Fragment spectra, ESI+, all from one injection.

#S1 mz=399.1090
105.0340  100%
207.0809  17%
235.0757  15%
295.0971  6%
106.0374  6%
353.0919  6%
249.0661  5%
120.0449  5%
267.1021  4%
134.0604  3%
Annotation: No formula scored well. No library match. Retention 38.9 min.

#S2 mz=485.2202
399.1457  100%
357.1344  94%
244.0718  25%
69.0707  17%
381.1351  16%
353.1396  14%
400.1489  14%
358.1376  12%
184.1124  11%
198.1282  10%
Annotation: No formula scored well. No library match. Retention 38.8 min.

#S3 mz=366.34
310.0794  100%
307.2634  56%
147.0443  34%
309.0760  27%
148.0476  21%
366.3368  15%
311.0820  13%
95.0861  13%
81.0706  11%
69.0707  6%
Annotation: Low-mass fragments fit 95.0861 C7H11+. No formula scored well. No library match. Retention 38.9 min.

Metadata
Sample origin: Aspergillus terreus
Mass spectrometer: Q Exactive
Study: FAC-MS A terreus
Keywords: FAC-MS
MassIVE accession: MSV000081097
